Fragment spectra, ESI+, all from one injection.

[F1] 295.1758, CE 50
strong (>30%): 91.054 [C7H7+] 136.076 [C8H10NO+]
medium (5-30%): 86.096 [C5H12N+] 119.049 [C8H7O+]
weak (<5%): 95.060 107.049 110.071 118.065 121.065 132.102
Assignment: Tentative composition C14H23N4O3+. (p = 0.64) The spectrum may be mixed. Retention time: 4.5 min.

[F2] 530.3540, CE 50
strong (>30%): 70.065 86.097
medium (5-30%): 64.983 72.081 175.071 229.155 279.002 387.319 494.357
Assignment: Small ions: 86.097 C5H12N+, 72.081 C4H10N+, 70.065 C4H8N+. Retention time: 4.4 min.

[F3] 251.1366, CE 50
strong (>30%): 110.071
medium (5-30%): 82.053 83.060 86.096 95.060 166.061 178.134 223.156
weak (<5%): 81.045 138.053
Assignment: Composition C11H20N2NaO3+; not identified further. Another ion of the same compound would help confirm this. The spectrum may be mixed. Retention time: 4.4 min.

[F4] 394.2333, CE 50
strong (>30%): 72.081 [C4H10N+] 86.096 [C5H12N+] 185.165 [C10H21N2O+]
medium (5-30%): 55.054 [C4H7+] 136.076 [C8H10NO+]
weak (<5%): 91.054 123.044 165.054 [C9H9O3+] 182.080 [C9H12NO3+] 213.160
Assignment: Tentatively Leu-Val-Tyr, CC(C)CC(N)C(=O)NC(C(=O)NC(Cc1ccc(O)cc1)C(=O)O)C(C)C or a related isomer (C20H31N3O5, [M+H]+). (p = 0.53). Retention time: 4.4 min.
Structure candidates for C20H31N3O5 [M+H]+, most likely first: Leu-Val-Tyr, CC(C)CC(N)C(=O)NC(C(=O)NC(Cc1ccc(O)cc1)C(=O)O)C(C)C 41% | Ile-Val-Tyr, CCC(C)C(N)C(=O)NC(C(=O)NC(Cc1ccc(O)cc1)C(=O)O)C(C)C 12% | not listed 47%

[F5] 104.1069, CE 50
strong (>30%): 104.107 [precursor]
medium (5-30%): 45.033 [C2H5O+] 56.049 [C3H6N+] 60.081 [C3H10N+ protonated trimethylamine] 61.011
weak (<5%): 42.034 58.065 [C3H8N+ dimethyliminium] 59.073
Assignment: Likely Choline, C[N+](C)(C)CCO (C5H14NO, [M]+). (p = 0.89). Retention time: 4.5 min.
Structure candidates for C5H14NO [M]+, most likely first: Choline, C[N+](C)(C)CCO 89% | not listed 11%

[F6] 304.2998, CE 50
strong (>30%): 58.065 [C3H8N+] 91.054 [C7H7+] 245.128 304.300 [precursor]
medium (5-30%): 70.065 [C4H8N+] 98.060 120.081 [C8H10N+] 200.108 212.237 [C14H30N+] 217.133
Assignment: Benzododecinium, CCCCCCCCCCCC[N+](C)(C)Cc1ccccc1 or a close isomer (C21H38N, [M]+). A better scan would help confirm this. (p = 0.90) The spectrum may be mixed. Retention time: 4.5 min.
Structure candidates for C21H38N [M]+, most likely first: Benzododecinium, CCCCCCCCCCCC[N+](C)(C)Cc1ccccc1 90% | not listed 10%

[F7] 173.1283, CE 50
strong (>30%): 44.049 [C2H6N+] 60.044 [C2H6NO+] 69.070 [C5H9+] 86.096 [C5H12N+] 87.055 [C3H7N2O+] 128.107 [C7H14NO+]
medium (5-30%): 56.049 [C3H6N+] 100.112 [C6H14N+] 110.096 [C7H12N+] 173.127 [precursor]
Assignment: C8H17N2O2+; most likely C8H16N2O2 as [M+H]+. No structure assigned. (p = 0.70). Retention time: 4.5 min.

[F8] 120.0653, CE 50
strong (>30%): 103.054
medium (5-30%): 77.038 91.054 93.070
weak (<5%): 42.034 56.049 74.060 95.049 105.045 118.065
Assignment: Composition C4H10NO3+; not identified further. The spectrum may be mixed. Retention time: 4.5 min.

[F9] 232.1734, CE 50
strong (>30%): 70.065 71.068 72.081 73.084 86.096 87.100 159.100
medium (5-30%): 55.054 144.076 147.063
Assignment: Tentatively ValylIsoleucine, CCC(C)C(NC(=O)C(N)C(C)C)C(=O)O or a related isomer (C11H22N2O3, [M+H]+). The selected precursor is its M+1 isotope peak. (p = 0.51). Retention time: 4.5 min.

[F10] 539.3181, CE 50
strong (>30%): 70.065 [C4H8N+] 127.086 [C6H11N2O+]
medium (5-30%): 155.081 [C7H11N2O2+] 183.149 [C10H19N2O+] 215.139 [C10H19N2O3+] 272.161 [C12H22N3O4+]
weak (<5%): 72.081 [C4H10N+] 86.096 [C5H12N+] 169.134 254.151
Assignment: Tentatively CCC(C)C(NC(=O)C1CCCN1C(=O)CN)C(=O)NCC(=O)N1CCCC1C(=O)NC(C(=O)O)C(C)C or a related isomer (C25H42N6O7, [M+H]+). (p = 0.52). Retention time: 4.5 min.
Structure candidates for C25H42N6O7 [M+H]+, most likely first: CCC(C)C(NC(=O)C1CCCN1C(=O)CN)C(=O)NCC(=O)N1CCCC1C(=O)NC(C(=O)O)C(C)C 24% | CC(C)CC(NC(=O)C1CCCN1C(=O)CN)C(=O)NCC(=O)N1CCCC1C(=O)NC(C(=O)O)C(C)C (in silico) 5% | not listed 71%

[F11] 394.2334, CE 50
strong (>30%): 72.081 [C4H10N+] 86.096 [C5H12N+] 158.096 [C11H12N+]
medium (5-30%): 55.055 [C4H7+] 136.076 [C8H10NO+] 168.081 [C12H10N+] 182.082 [C9H12NO3+] 185.109 185.164 [C10H21N2O+] 328.916
Assignment: Tentatively Leu-Val-Tyr, CC(C)CC(N)C(=O)NC(C(=O)NC(Cc1ccc(O)cc1)C(=O)O)C(C)C or a related isomer (C20H31N3O5, [M+H]+). Likely class: Polypeptides. (p = 0.52). Retention time: 4.5 min.
Structure candidates for C20H31N3O5 [M+H]+, most likely first: Leu-Val-Tyr, CC(C)CC(N)C(=O)NC(C(=O)NC(Cc1ccc(O)cc1)C(=O)O)C(C)C 41% | Ile-Val-Tyr, CCC(C)C(N)C(=O)NC(C(=O)NC(Cc1ccc(O)cc1)C(=O)O)C(C)C 12% | not listed 47%

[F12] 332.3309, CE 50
strong (>30%): 86.096 [C5H12N+] 91.054 [C7H7+] 173.128
medium (5-30%): 58.065 [C3H8N+] 60.044 74.060 128.107 187.144 240.268 [C16H34N+] 332.331 [precursor]
Assignment: [M]+ of C23H42N; probably Benzyl-dimethyl-tetradecylammonium, CCCCCCCCCCCCCC[N+](C)(C)Cc1ccccc1 or a near isomer. (p = 0.79) The spectrum may be mixed. Retention time: 4.4 min.
Structure candidates for C23H42N [M]+, most likely first: Benzyl-dimethyl-tetradecylammonium, CCCCCCCCCCCCCC[N+](C)(C)Cc1ccccc1 79% | benzyl-dodecyl-diethylazanium, CCCCCCCCCCCC[N+](CC)(CC)Cc1ccccc1 7% | not listed 14%

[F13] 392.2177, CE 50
strong (>30%): 70.065 [C4H8N+] 86.096 [C5H12N+] 116.071 [C5H10NO2+] 136.076 [C8H10NO+]
medium (5-30%): 91.054 [C7H7+] 119.049 [C8H7O+] 249.160 [C14H21N2O2+]
weak (<5%): 99.000
Assignment: Tentatively Tyr-Ile-Pro, CCC(C)C(NC(=O)C(N)Cc1ccc(O)cc1)C(=O)N1CCCC1C(=O)O or a related isomer (C20H29N3O5, [M+H]+). Likely class: Carboxylic acids and derivatives. (p = 0.53). Retention time: 4.5 min.
Structure candidates for C20H29N3O5 [M+H]+, most likely first: Tyr-Ile-Pro, CCC(C)C(NC(=O)C(N)Cc1ccc(O)cc1)C(=O)N1CCCC1C(=O)O 25% | Tyr-Leu-Pro, CC(C)CC(NC(=O)C(N)Cc1ccc(O)cc1)C(=O)N1CCCC1C(=O)O 5% | Leu-Tyr-Pro, CC(C)CC(N)C(=O)NC(Cc1ccc(O)cc1)C(=O)N1CCCC1C(=O)O 3% | Ile-Tyr-Pro, CCC(C)C(N)C(=O)NC(Cc1ccc(O)cc1)C(=O)N1CCCC1C(=O)O 3% | not listed 64%

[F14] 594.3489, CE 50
strong (>30%): 70.065 [C4H8N+]
medium (5-30%): 86.097 [C5H12N+] 116.071 [C5H10NO2+] 120.082 [C8H10N+] 263.140 [C14H19N2O3+]
weak (<5%): 94.033 408.919
Assignment: Tentative composition C29H48N5O8+. (p = 0.76). Retention time: 4.5 min.

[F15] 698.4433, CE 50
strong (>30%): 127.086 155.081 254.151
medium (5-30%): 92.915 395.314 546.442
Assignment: Small ions: 155.081 C7H11N2O2+, 127.086 C6H11N2O+. Retention time: 4.5 min.

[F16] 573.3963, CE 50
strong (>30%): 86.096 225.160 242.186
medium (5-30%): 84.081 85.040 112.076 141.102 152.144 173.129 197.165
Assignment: Ranked ion formulas (unconfirmed): C27H53N6O7+ 0.62. If right, neutral C27H52N6O7, [M+H]+. Under C27H53N6O7+: fragments: 242.186 C12H24N3O2+, 225.160 C12H21N2O2+, 197.165 C11H21N2O+, 173.129 C8H17N2O2+, 152.144 C10H18N+, 141.102 C7H13N2O+, 112.076 C6H10NO+, 86.096 C5H12N+, 85.040 C3H5N2O+, 84.081 C5H10N+. Retention time: 4.5 min.

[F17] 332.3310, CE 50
strong (>30%): 86.096 [C5H12N+] 173.128
medium (5-30%): 58.065 [C3H8N+] 60.044 74.060 87.055 91.054 [C7H7+] 128.107 187.144 332.330 [precursor]
Assignment: [M]+ of C23H42N; probably Benzyl-dimethyl-tetradecylammonium, CCCCCCCCCCCCCC[N+](C)(C)Cc1ccccc1 or a near isomer. Likely class: Benzene and substituted derivatives. (p = 0.79) The spectrum may be mixed. Retention time: 4.5 min.
Structure candidates for C23H42N [M]+, most likely first: Benzyl-dimethyl-tetradecylammonium, CCCCCCCCCCCCCC[N+](C)(C)Cc1ccccc1 79% | benzyl-dodecyl-diethylazanium, CCCCCCCCCCCC[N+](CC)(CC)Cc1ccccc1 7% | not listed 14%

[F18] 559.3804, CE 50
strong (>30%): 70.065 [C4H8N+]
medium (5-30%): 70.084 86.096 [C5H12N+] 127.086 [C6H11N2O+] 197.041 225.161 229.156 242.186 [C12H24N3O2+] 300.092 401.224
Assignment: C26H51N6O7+; most likely C26H47N5O7 as [M+NH4]+. No structure assigned. (p = 0.74). Retention time: 4.5 min.

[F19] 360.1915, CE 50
strong (>30%): 70.065 [C4H8N+]
medium (5-30%): 116.070 [C5H10NO2+] 120.081 [C8H10N+] 217.133 [C13H17N2O+] 263.139 [C14H19N2O3+]
weak (<5%): 72.081 86.096 98.060 126.055
Assignment: [M+H]+ of C19H25N3O4; probably Pro-Pro-Phe, O=C(O)C(Cc1ccccc1)NC(=O)C1CCCN1C(=O)C1CCCN1 or a near isomer. Likely class: Polypeptides. (p = 0.73). Retention time: 4.5 min.
Structure candidates for C19H25N3O4 [M+H]+, most likely first: Pro-Pro-Phe, O=C(O)C(Cc1ccccc1)NC(=O)C1CCCN1C(=O)C1CCCN1 73% | not listed 27%

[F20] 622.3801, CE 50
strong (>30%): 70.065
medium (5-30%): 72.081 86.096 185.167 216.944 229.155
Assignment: Small ions: 86.096 C5H12N+, 72.081 C4H10N+, 70.065 C4H8N+. Retention time: 4.5 min.

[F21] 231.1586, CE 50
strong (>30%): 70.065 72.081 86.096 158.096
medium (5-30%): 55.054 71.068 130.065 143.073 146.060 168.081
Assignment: Small ions: 158.096 C11H12N+, 130.065 C9H8N+, 86.096 C5H12N+, 72.081 C4H10N+, 70.065 C4H8N+, 55.054 C4H7+. The spectrum may be mixed. Retention time: 4.5 min.

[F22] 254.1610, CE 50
strong (>30%): 195.113 [C10H15N2O2+]
medium (5-30%): 70.065 [C4H8N+] 98.060 [C5H8NO+] 125.071 [C6H9N2O+] 167.118 [C9H15N2O+] 194.129 [C10H16N3O+] 254.161 [precursor]
weak (<5%): 97.076 122.096 237.134
Assignment: Tentatively Verpacamide A, NC(N)=NCCCC1NC(=O)C2CCCN2C1=O or a related isomer (C11H19N5O2, [M+H]+). Likely class: Carboxylic acids and derivatives. (p = 0.59). Retention time: 4.5 min.
Structure candidates for C11H19N5O2 [M+H]+, most likely first: Verpacamide A, NC(N)=NCCCC1NC(=O)C2CCCN2C1=O 59% | not listed 41%

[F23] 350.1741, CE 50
strong (>30%): 72.081 [C4H10N+] 74.060 [C3H8NO+] 173.128 [C8H17N2O2+]
medium (5-30%): 56.049 [C3H6N+] 84.045 [C4H6NO+] 101.071 [C4H9N2O+] 110.096 [C7H12N+] 128.107 [C7H14NO+] 129.102 [C6H13N2O+] 150.059
Assignment: Tentatively Thr-Val-Met, CSCCC(NC(=O)C(NC(=O)C(N)C(C)O)C(C)C)C(=O)O or a related isomer (C14H27N3O5S, [M+H]+). (p = 0.68). Retention time: 4.5 min.
Structure candidates for C14H27N3O5S [M+H]+, most likely first: Thr-Val-Met, CSCCC(NC(=O)C(NC(=O)C(N)C(C)O)C(C)C)C(=O)O 68% | Val-Thr-Met, CSCCC(NC(=O)C(NC(=O)C(N)C(C)C)C(C)O)C(=O)O 5% | not listed 27%

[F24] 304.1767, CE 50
strong (>30%): 58.065 [C3H8N+] 91.054 [C7H7+] 245.128 [C14H17N2O2+]
medium (5-30%): 70.065 [C4H8N+] 98.060 [C5H8NO+] 120.081 [C8H10N+] 200.106 [C13H14NO+] 212.237 217.134 [C13H17N2O+] 304.177 [precursor]
Assignment: [M+H]+ of C15H21N5O2; probably N=C(N)NCCCC1NC(=O)C(Cc2ccccc2)NC1=O or a near isomer. Likely class: Carboxylic acids and derivatives. (p = 0.77). Retention time: 4.5 min.
Structure candidates for C15H21N5O2 [M+H]+, most likely first: N=C(N)NCCCC1NC(=O)C(Cc2ccccc2)NC1=O 77% | not listed 23%

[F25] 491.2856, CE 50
strong (>30%): 70.065 [C4H8N+]
medium (5-30%): 72.081 [C4H10N+] 179.790 185.092 [C8H13N2O3+] 242.748 339.933
Assignment: Tentative composition C25H39N4O6+. (p = 0.83). Retention time: 4.5 min.

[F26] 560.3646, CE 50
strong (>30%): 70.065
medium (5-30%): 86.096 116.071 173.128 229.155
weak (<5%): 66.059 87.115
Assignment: Small ions: 173.128 C8H17N2O2+, 86.096 C5H12N+, 70.065 C4H8N+. Retention time: 4.5 min.

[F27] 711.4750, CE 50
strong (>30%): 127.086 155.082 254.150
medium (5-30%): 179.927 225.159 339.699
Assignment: Small ions: 155.082 C7H11N2O2+, 127.086 C6H11N2O+. Retention time: 4.5 min.

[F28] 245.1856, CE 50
strong (>30%): 86.096 [C5H12N+]
medium (5-30%): 69.070 [C5H9+] 70.065 [C4H8N+]
weak (<5%): 84.081 85.085 120.081 132.102 154.074 181.098 228.168
Assignment: Tentatively H-Leu-Ile-OH, CCC(C)C(NC(=O)C(N)CC(C)C)C(=O)O or a related isomer (C12H24N2O3, [M+H]+). (p = 0.58). Retention time: 4.5 min.

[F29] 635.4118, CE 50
strong (>30%): 72.081 [C4H10N+] 86.096 [C5H12N+] 185.165 [C10H21N2O+] 225.161 [C12H21N2O2+] 242.185
medium (5-30%): 70.065 [C4H8N+] 84.081 [C5H10N+] 141.102 [C7H13N2O+] 197.165 [C11H21N2O+] 580.338
Assignment: Tentative composition C32H55N6O7+. (p = 0.56). Retention time: 4.5 min.

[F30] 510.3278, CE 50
strong (>30%): 70.065 [C4H8N+] 72.081 [C4H10N+] 213.124 [C10H17N2O3+]
medium (5-30%): 116.070 [C5H10NO2+] 171.149 [C9H19N2O+] 199.144 [C10H19N2O2+]
weak (<5%): 98.127 197.127
Assignment: Tentatively CC(C)C(N)C(=O)NC(C(=O)NC(C(=O)N1CCCC1C(=O)N1CCCC1C(=O)O)C(C)C)C(C)C or a related isomer (C25H43N5O6, [M+H]+). (p = 0.53). Retention time: 4.5 min.
Structure candidates for C25H43N5O6 [M+H]+, most likely first: CC(C)C(N)C(=O)NC(C(=O)NC(C(=O)N1CCCC1C(=O)N1CCCC1C(=O)O)C(C)C)C(C)C 47% | not listed 53%

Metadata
Species: Escherichia coli
Acquired on: Thermo Orbitrap Exploris 240
Run details: time: 4 h; strain: clinical isolate; material: culture supernatant; dose: 4x MIC
Dataset: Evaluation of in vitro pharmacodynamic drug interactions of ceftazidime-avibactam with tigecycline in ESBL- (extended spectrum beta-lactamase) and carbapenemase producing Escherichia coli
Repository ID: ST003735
